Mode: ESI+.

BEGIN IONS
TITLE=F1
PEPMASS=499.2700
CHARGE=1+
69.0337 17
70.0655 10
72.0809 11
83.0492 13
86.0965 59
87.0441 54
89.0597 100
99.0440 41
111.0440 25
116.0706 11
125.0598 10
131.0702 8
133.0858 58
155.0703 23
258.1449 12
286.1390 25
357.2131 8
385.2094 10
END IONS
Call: Low-mass fragments fit 155.0703 C8H11O3+, 133.0858 C6H13O3+, 131.0702 C6H11O3+, 125.0598 C7H9O2+, 116.0706 C5H10NO2+, 111.0440 C6H7O2+, 99.0440 C5H7O2+, 89.0597 C4H9O2+, 87.0441 C4H7O2+, 86.0965 C5H12N+, 83.0492 C5H7O+, 72.0809 C4H10N+, 70.0655 C4H8N+, 69.0337 C4H5O+. Possible markers: 133.0858 (polyethylene glycol unit), 89.0597 (polyethylene glycol unit), 86.0965 (leucine or isoleucine immonium). RT = 2.7 min

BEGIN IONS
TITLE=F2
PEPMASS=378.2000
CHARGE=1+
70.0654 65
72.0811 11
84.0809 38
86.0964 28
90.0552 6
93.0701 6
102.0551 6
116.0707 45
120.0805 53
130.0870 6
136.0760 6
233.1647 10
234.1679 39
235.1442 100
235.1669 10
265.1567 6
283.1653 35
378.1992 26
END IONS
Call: Tentative composition C19H28N3O5+. RT = 2.7 min.
Assigned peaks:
  378.1992 C19H28N3O5+ precursor
  283.1653 C14H23N2O4+ (loss of C5H5NO)
  235.1442 C13H19N2O2+
  233.1647 C14H21N2O+
  136.0760 C8H10NO+
  130.0870 C6H12NO2+
  120.0805 C8H10N+
  116.0707 C5H10NO2+
  102.0551 C4H8NO2+
  93.0701 C7H9+
  90.0552 C3H8NO2+
  86.0964 C5H12N+
  84.0809 C5H10N+
  72.0811 C4H10N+
  70.0654 C4H8N+

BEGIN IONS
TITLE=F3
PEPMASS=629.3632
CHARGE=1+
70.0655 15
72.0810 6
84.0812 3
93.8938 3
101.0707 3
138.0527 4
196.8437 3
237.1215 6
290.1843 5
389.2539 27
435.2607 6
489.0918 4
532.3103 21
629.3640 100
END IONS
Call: Tentative composition C30H50N6NaO7+. RT = 2.8 min.
Possible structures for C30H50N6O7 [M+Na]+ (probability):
  CC(C)C(NC(=O)C1CCCN1)C(=O)NC(C(=O)NC(C(=O)N1CCCC1C(=O)N1CCCC1C(=O)O)C(C)C)C(C)C: 39%
  something else: 61%
Assigned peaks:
  629.3640 C30H50N6NaO7+ precursor
  532.3103 C25H43N5NaO6+ (loss of C5H7NO)
  290.1843 C14H25N3NaO2+
  237.1215 C10H18N2NaO3+
  138.0527 C5H9NNaO2+
  101.0707 C4H9N2O+
  84.0812 C5H10N+
  72.0810 C4H10N+
  70.0655 C4H8N+

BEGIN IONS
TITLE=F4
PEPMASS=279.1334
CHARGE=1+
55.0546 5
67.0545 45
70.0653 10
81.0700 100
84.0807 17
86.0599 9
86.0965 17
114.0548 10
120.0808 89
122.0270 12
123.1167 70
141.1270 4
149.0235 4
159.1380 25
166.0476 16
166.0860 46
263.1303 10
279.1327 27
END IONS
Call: Tentative composition C14H19N2O4+. This ion alone may not settle the call. RT = 2.8 min.
Assigned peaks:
  279.1327 C14H19N2O4+ precursor
  166.0860 C9H12NO2+
  149.0235 C8H5O3+
  123.1167 C9H15+
  120.0808 C8H10N+
  114.0548 C5H8NO2+
  86.0965 C5H12N+
  86.0599 C4H8NO+
  84.0807 C5H10N+
  81.0700 C6H9+
  70.0653 C4H8N+
  67.0545 C5H7+
  55.0546 C4H7+

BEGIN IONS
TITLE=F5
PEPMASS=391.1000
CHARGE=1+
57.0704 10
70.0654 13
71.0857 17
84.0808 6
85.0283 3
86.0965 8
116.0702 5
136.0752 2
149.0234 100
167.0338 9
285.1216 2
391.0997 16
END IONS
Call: Low-mass fragments fit 116.0702 C5H10NO2+, 86.0965 C5H12N+, 84.0808 C5H10N+, 71.0857 C5H11+, 70.0654 C4H8N+, 57.0704 C4H9+. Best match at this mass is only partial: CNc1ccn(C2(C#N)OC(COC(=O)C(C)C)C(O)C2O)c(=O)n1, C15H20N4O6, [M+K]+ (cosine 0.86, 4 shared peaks). RT = 2.8 min

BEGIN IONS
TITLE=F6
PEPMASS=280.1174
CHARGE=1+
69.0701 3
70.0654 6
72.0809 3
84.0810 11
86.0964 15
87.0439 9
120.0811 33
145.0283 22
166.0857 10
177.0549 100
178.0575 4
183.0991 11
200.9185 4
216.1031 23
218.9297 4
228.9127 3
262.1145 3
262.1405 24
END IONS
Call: Tentative composition C14H18NO5+. RT = 2.9 min.
Assigned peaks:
  177.0549 C10H9O3+
  166.0857 C9H12NO2+
  145.0283 C9H5O2+
  120.0811 C8H10N+
  87.0439 C4H7O2+
  86.0964 C5H12N+
  84.0810 C5H10N+
  70.0654 C4H8N+

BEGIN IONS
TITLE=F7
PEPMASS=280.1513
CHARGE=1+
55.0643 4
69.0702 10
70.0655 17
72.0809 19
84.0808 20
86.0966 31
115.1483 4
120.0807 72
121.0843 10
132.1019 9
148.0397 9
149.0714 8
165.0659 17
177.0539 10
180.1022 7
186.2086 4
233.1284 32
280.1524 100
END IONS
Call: Low-mass fragments fit 132.1019 C6H14NO2+, 115.1483 C8H19+, 86.0966 C5H12N+, 84.0808 C5H10N+, 72.0809 C4H10N+, 70.0655 C4H8N+, 69.0702 C5H9+. Possible markers: 86.0966 (leucine or isoleucine immonium), 84.0808 (lysine or pipecolate immonium), 70.0655 (proline immonium). RT = 2.9 min

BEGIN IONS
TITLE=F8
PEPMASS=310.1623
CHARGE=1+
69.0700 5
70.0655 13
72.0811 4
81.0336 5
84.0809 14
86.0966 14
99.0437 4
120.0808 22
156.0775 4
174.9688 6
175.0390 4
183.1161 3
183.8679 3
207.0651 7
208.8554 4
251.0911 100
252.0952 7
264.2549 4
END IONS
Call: Low-mass fragments fit 120.0808 C8H10N+, 86.0966 C5H12N+, 84.0809 C5H10N+, 70.0655 C4H8N+. Possible markers: 120.0808 (phenylalanine immonium). RT = 2.9 min

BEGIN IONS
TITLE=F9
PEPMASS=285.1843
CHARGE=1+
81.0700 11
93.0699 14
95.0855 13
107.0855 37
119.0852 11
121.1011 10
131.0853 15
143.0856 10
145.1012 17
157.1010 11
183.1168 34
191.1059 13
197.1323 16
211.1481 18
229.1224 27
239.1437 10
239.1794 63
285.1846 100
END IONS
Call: Neutral losses: CH2O2 to 239.1794, C2H6O to 239.1437, C4H8 to 229.1224. Low-mass fragments fit 157.1010 C12H13+, 145.1012 C11H13+, 143.0856 C11H11+, 131.0853 C10H11+, 121.1011 C9H13+, 119.0852 C9H11+, 107.0855 C8H11+, 95.0855 C7H11+, 93.0699 C7H9+, 81.0700 C6H9+. RT = 2.9 min

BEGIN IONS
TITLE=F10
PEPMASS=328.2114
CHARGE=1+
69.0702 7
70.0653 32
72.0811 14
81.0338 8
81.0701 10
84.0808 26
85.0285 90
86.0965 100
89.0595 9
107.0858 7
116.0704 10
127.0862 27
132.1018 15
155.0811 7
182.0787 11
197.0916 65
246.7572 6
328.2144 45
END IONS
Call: Tentative composition C17H30NO5+. This ion alone may not settle the call. RT = 2.9 min.
Assigned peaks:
  328.2144 C17H30NO5+ precursor
  132.1018 C6H14NO2+
  116.0704 C5H10NO2+
  107.0858 C8H11+
  86.0965 C5H12N+
  85.0285 C4H5O2+
  84.0808 C5H10N+
  81.0701 C6H9+
  81.0338 C5H5O+
  72.0811 C4H10N+
  70.0653 C4H8N+
  69.0702 C5H9+

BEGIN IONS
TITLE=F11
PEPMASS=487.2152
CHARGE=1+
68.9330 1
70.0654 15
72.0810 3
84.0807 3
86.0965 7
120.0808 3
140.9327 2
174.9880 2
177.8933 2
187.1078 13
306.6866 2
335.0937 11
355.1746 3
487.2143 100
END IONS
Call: C22H32N4NaO7+; most likely C22H32N4O7 as [M+Na]+. No structure assigned. This ion alone may not settle the call. RT = 3.0 min.
Assigned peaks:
  487.2143 C22H32N4NaO7+ precursor
  355.1746 C17H24N4NaO3+
  187.1078 C8H15N2O3+
  174.9880 C5H3O7+
  120.0808 C8H10N+
  86.0965 C5H12N+
  84.0807 C5H10N+
  72.0810 C4H10N+
  70.0654 C4H8N+

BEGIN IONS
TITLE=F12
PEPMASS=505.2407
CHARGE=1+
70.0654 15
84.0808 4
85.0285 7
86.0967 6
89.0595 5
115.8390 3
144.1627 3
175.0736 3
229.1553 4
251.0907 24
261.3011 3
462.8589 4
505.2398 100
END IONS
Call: Low-mass fragments fit 89.0595 C4H9O2+, 86.0967 C5H12N+, 85.0285 C4H5O2+, 84.0808 C5H10N+, 70.0654 C4H8N+. Possible markers: 89.0595 (polyethylene glycol unit), 86.0967 (leucine or isoleucine immonium), 84.0808 (lysine or pipecolate immonium). RT = 3.0 min

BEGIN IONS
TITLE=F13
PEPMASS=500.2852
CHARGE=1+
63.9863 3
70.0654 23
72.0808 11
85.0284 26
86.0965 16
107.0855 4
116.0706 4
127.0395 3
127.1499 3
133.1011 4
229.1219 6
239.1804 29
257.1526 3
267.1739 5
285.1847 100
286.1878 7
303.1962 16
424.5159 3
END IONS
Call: Tentative composition C25H42NO9+. RT = 3.0 min.
Assigned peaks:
  303.1962 C19H27O3+
  267.1739 C19H23O+
  239.1804 C18H23+
  229.1219 C15H17O2+
  133.1011 C10H13+
  85.0284 C4H5O2+

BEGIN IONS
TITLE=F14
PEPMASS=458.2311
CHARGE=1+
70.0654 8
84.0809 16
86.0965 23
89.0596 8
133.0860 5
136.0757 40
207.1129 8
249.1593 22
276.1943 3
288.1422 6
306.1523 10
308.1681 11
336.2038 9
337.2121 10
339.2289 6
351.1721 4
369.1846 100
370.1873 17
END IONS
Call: Low-mass fragments fit 136.0757 C8H10NO+, 89.0596 C4H9O2+, 86.0965 C5H12N+, 84.0809 C5H10N+, 70.0654 C4H8N+. Possible markers: 136.0757 (tyrosine immonium), 86.0965 (leucine or isoleucine immonium), 84.0809 (lysine or pipecolate immonium). Ranked ion formulas (unconfirmed): C21H36N3O6S+ (90% of fragment height). RT = 3.0 min

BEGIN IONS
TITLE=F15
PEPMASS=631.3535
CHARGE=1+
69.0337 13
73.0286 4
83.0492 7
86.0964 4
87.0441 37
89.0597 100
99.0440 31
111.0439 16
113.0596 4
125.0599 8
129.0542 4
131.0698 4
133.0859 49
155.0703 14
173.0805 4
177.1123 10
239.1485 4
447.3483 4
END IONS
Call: C28H55O15+; most likely C28H54O15 as [M+H]+. No structure assigned. RT = 3.0 min.
Possible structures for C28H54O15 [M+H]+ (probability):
  OCCOCCOCCOCCOCCOCCOC1COC2C(OCCOCCOCCOCCOCCO)COC12 (in silico): 17%
  something else: 83%
Assigned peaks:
  177.1123 C8H17O4+
  173.0805 C8H13O4+
  155.0703 C8H11O3+
  133.0859 C6H13O3+
  125.0599 C7H9O2+
  111.0439 C6H7O2+
  99.0440 C5H7O2+
  89.0597 C4H9O2+
  87.0441 C4H7O2+
  83.0492 C5H7O+
  69.0337 C4H5O+

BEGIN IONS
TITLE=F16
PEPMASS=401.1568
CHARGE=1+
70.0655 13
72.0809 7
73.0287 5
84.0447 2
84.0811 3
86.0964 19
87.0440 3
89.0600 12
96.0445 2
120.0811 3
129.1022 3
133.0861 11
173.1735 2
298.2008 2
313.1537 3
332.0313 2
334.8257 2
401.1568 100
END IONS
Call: Low-mass fragments fit 133.0861 C6H13O3+, 129.1022 C6H13N2O+, 120.0811 C8H10N+, 96.0445 C5H6NO+, 89.0600 C4H9O2+, 87.0440 C4H7O2+, 86.0964 C5H12N+, 84.0811 C5H10N+, 84.0447 C4H6NO+, 73.0287 C3H5O2+, 72.0809 C4H10N+, 70.0655 C4H8N+. Possible markers: 133.0861 (polyethylene glycol unit), 120.0811 (phenylalanine immonium), 89.0600 (polyethylene glycol unit). Ranked ion formulas (unconfirmed): C18H21N6O5+ (85% of fragment height). RT = 3.0 min

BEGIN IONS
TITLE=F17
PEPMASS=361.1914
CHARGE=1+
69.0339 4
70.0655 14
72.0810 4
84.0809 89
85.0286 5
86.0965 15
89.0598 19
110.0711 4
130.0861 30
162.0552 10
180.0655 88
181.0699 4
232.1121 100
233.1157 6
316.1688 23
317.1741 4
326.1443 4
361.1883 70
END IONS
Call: Low-mass fragments fit 130.0861 C6H12NO2+, 89.0598 C4H9O2+, 86.0965 C5H12N+, 84.0809 C5H10N+, 70.0655 C4H8N+. Possible markers: 89.0598 (polyethylene glycol unit), 84.0809 (lysine or pipecolate immonium). RT = 3.1 min

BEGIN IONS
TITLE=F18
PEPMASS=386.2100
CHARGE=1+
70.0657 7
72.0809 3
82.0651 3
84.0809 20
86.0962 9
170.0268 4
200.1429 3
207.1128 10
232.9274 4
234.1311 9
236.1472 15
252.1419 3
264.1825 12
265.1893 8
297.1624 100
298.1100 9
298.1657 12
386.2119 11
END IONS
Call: Low-mass fragments fit 86.0962 C5H12N+, 84.0809 C5H10N+, 70.0657 C4H8N+. Possible markers: 84.0809 (lysine or pipecolate immonium). Ranked ion formulas (unconfirmed): C18H32N3O4S+ (86% of fragment height). RT = 3.1 min

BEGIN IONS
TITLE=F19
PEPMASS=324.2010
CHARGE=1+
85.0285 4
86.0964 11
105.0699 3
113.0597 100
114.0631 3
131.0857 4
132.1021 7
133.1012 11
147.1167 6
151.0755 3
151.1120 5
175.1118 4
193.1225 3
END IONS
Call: C14H30NO7+; most likely C14H26O7 as [M+NH4]+. No structure assigned. A better scan would help confirm this. RT = 3.3 min.
Possible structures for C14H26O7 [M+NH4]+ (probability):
  C=C(C)C(=O)OCCOCCOCCOCCOCCO: 19%
  O=C(OCCOCCOCCOCCOCCO)C1CC1 (in silico): 5%
  something else: 76%
Assigned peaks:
  151.1120 C10H15O+
  147.1167 C11H15+
  133.1012 C10H13+
  131.0857 C10H11+
  113.0597 C6H9O2+

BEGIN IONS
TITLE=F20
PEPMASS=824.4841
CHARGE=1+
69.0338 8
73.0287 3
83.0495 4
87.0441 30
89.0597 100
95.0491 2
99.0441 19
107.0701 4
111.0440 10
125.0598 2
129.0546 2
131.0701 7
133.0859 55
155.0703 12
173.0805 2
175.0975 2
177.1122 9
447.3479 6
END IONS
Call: Tentative composition C36H74NO19+. RT = 3.3 min.
Possible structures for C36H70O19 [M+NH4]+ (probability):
  OCCOCCOCCOCCOCCOCCOCCOCCOC1COC2C(OCCOCCOCCOCCOCCOCCOCCO)COC12 (in silico): 9%
  OCCOCCOCCOCCOCCOCCOCCOCCOCCOC1COC2C(OCCOCCOCCOCCOCCOCCO)COC12 (in silico): 3%
  something else: 88%
Assigned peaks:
  447.3479 C28H47O4+
  177.1122 C8H17O4+
  155.0703 C8H11O3+
  133.0859 C6H13O3+
  131.0701 C6H11O3+
  111.0440 C6H7O2+
  107.0701 C4H11O3+
  99.0441 C5H7O2+
  89.0597 C4H9O2+
  87.0441 C4H7O2+
  83.0495 C5H7O+
  69.0338 C4H5O+

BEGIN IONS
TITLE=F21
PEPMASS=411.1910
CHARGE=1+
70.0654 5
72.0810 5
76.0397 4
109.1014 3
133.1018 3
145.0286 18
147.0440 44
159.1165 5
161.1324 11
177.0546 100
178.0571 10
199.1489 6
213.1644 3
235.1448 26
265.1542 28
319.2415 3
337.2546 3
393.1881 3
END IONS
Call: [M+H]+ of C23H26N2O5, probably COc1cc(C=CC(=O)NCCCCNC(=O)C=Cc2ccc(O)cc2)ccc1O. RT = 3.7 min.
Possible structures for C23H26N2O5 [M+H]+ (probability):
  COc1cc(C=CC(=O)NCCCCNC(=O)C=Cc2ccc(O)cc2)ccc1O: 70%
  Coumaroyl feruloylputrescine, COc1cc(C=CC(=O)N(CCCCN)C(=O)C=Cc2ccc(O)cc2)ccc1O: 4%
  something else: 26%
Assigned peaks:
  265.1542 C14H21N2O3+
  235.1448 C13H19N2O2+ (*NCCCCNC(=O)C=Cc1ccc(O)cc1)
  199.1489 C15H19+
  177.0546 C10H9O3+ feruloyl acylium
  161.1324 C12H17+
  159.1165 C12H15+
  147.0440 C9H7O2+ coumaroyl acylium
  145.0286 C9H5O2+
  76.0397 C2H6NO2+
  72.0810 C4H10N+
  70.0654 C4H8N+

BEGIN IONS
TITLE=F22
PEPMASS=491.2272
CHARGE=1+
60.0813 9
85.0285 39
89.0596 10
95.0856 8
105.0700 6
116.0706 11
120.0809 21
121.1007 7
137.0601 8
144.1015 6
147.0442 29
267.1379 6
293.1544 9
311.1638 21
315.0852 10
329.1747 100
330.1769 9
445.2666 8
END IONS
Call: Neutral losses: C6H10O5 to 329.1747, C6H12O6 to 311.1638. Low-mass fragments fit 137.0601 C8H9O2+, 121.1007 C9H13+, 120.0809 C8H10N+, 116.0706 C5H10NO2+, 105.0700 C8H9+, 95.0856 C7H11+, 89.0596 C4H9O2+, 85.0285 C4H5O2+, 60.0813 C3H10N+. Possible markers: 120.0809 (phenylalanine immonium), 85.0285 (the acylcarnitine marker). RT = 3.8 min

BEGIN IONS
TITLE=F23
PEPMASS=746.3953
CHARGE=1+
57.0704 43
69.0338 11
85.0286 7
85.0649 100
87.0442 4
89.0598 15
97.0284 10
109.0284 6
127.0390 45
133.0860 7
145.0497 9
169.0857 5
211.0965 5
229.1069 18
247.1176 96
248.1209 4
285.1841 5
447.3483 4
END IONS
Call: Tentatively C=C1C2CCC3C4(C)CC(OC5OC(CO)C(OC6OC(CO)C(O)C(O)C6O)C(O)C5OC(=O)CC(C)C)CC(C(=O)O)C4CCC3(C2)C1O or a related isomer (C36H56O15, [M+NH4]+). RT = 3.9 min.
Possible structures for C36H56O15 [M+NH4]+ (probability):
  C=C1C2CCC3C4(C)CC(OC5OC(CO)C(O)C(OC6OC(CO)C(O)C(O)C6O)C5OC(=O)CC(C)C)CC(C(=O)O)C4CCC3(C2)C1O: 17%
  C=C1C2CCC3C4(C)CC(OC5OC(CO)C(OC6OC(CO)C(O)C(O)C6O)C(O)C5OC(=O)CC(C)C)CC(C(=O)O)C4CCC3(C2)C1O: 10%
  something else: 73%
Assigned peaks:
  447.3483 C28H47O4+
  285.1841 C19H25O2+
  247.1176 C11H19O6+
  229.1069 C11H17O5+
  211.0965 C11H15O4+
  169.0857 C9H13O3+
  145.0497 C6H9O4+
  133.0860 C6H13O3+
  127.0390 C6H7O3+
  109.0284 C6H5O2+
  97.0284 C5H5O2+
  89.0598 C4H9O2+
  87.0442 C4H7O2+
  85.0649 C5H9O+
  85.0286 C4H5O2+
  69.0338 C4H5O+
  57.0704 C4H9+

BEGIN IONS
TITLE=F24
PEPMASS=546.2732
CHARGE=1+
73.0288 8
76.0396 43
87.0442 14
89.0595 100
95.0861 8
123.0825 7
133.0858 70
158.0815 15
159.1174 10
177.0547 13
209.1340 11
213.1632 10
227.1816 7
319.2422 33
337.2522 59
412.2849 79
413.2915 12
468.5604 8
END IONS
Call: Tentatively CC(CCC(=O)NCC(=O)O)C1CCC2C3C(O)CC4CC(OS(=O)(=O)O)CCC4(C)C3CC(O)C12C or a related isomer (C26H43NO9S, [M+H]+). RT = 3.9 min.
Possible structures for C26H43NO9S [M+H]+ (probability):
  CC(CCC(=O)NCC(=O)O)C1CCC2C3C(O)CC4CC(OS(=O)(=O)O)CCC4(C)C3CC(O)C12C: 13%
  CC(CCC(=O)NCC(=O)O)C1CCC2C3C(OS(=O)(=O)O)CC4CC(O)CCC4(C)C3CC(O)C12C: 4%
  something else: 83%
Assigned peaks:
  413.2915 C23H41O6+
  337.2522 C24H33O+
  319.2422 C24H31+
  213.1632 C16H21+
  177.0547 C10H9O3+
  159.1174 C12H15+
  158.0815 C7H12NO3+
  133.0858 C6H13O3+
  95.0861 C7H11+
  89.0595 C4H9O2+
  87.0442 C4H7O2+
  76.0396 C2H6NO2+
  73.0288 C3H5O2+

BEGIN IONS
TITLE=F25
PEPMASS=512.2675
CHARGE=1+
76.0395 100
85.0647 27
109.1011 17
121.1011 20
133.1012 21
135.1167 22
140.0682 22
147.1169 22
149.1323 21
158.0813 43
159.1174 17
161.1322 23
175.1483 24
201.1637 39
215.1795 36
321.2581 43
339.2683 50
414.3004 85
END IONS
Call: Tentative composition C26H42NO7S+. Likely class: Steroids and steroid derivatives. RT = 3.9 min.
Assigned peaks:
  414.3004 C26H40NO3+ (loss of H2O4S)
  339.2683 C24H35O+
  321.2581 C24H33+
  215.1795 C16H23+
  201.1637 C15H21+
  175.1483 C13H19+
  161.1322 C12H17+
  159.1174 C12H15+
  158.0813 C7H12NO3+
  149.1323 C11H17+
  147.1169 C11H15+
  135.1167 C10H15+
  133.1012 C10H13+
  121.1011 C9H13+
  109.1011 C8H13+
  85.0647 C5H9O+
  76.0395 C2H6NO2+

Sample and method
Source: Homo sapiens
Mass spectrometer: Q Exactive
Preparation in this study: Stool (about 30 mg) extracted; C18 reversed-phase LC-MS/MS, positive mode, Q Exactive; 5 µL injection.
Sample metadata: method: C18 reversed-phase, positive mode, Q Exactive; clinical group: inflammatory bowel disease; material: feces
Project: SEED - Hyperbaric
Accession: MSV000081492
